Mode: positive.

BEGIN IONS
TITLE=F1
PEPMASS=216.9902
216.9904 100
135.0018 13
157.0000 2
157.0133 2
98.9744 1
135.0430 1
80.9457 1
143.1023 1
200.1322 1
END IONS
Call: Tentative formulas, best first: C6H5N2O5S+, score 0.79. Top candidate: [M+H]+ of C6H4N2O5S. Observed at 0.4 min.

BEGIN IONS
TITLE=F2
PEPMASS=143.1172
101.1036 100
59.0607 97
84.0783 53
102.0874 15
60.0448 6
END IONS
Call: Likely formula C7H14N2O ([M+H]+, ion C7H15N2O+). Observed at 0.1 min.

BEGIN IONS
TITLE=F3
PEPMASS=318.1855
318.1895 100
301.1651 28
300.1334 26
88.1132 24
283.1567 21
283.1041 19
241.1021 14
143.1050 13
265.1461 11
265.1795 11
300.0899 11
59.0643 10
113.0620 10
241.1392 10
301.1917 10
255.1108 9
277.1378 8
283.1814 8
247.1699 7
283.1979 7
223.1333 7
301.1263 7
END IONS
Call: Unknown. Observed at 0.3 min.

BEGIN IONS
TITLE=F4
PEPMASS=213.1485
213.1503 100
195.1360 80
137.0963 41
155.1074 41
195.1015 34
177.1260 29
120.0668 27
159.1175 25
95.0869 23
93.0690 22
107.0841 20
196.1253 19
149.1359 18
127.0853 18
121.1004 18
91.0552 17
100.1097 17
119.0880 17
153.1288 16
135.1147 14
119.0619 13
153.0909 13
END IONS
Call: Losses from the precursor: 3 H2O to 159.1175, C2H4O2 to 153.1288. Fragments with one fitting formula: 155.1074 C9H15O2+, 137.0963 C9H13O+, 121.1004 C9H13+, 93.0690 C7H9+. Observed at 0.4 min.

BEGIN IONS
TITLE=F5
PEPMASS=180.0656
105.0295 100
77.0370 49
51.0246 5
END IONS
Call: Best ion formula, uncertain: C9H10NO3+. A better scan would help confirm this. Some main peaks are unassigned, so the spectrum may be mixed. Observed at 0.3 min.

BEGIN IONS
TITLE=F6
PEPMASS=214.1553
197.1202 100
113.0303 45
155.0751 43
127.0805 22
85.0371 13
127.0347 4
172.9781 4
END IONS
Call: Best ion formula, uncertain: C10H20N3O2+. A better scan would help confirm this. Some main peaks are unassigned, so the spectrum may be mixed. Observed at 0.2 min.

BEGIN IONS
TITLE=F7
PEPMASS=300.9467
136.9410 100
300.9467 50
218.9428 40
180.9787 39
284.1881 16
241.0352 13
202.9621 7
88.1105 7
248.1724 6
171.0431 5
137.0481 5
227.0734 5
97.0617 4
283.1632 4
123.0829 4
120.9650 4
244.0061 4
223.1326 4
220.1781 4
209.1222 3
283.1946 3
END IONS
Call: Reads as inorganic or metal-containing ion. A better scan would help confirm this. (p = 0.63). Observed at 0.4 min.

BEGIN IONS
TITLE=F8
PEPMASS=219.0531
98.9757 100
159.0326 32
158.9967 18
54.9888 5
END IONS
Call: Reads as metal adduct ion. (p = 0.60). Observed at 0.1 min.

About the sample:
Species: Mus musculus
Enos background: +/+
Health: diabetic
Genotype: db/db
Material: kidney
Data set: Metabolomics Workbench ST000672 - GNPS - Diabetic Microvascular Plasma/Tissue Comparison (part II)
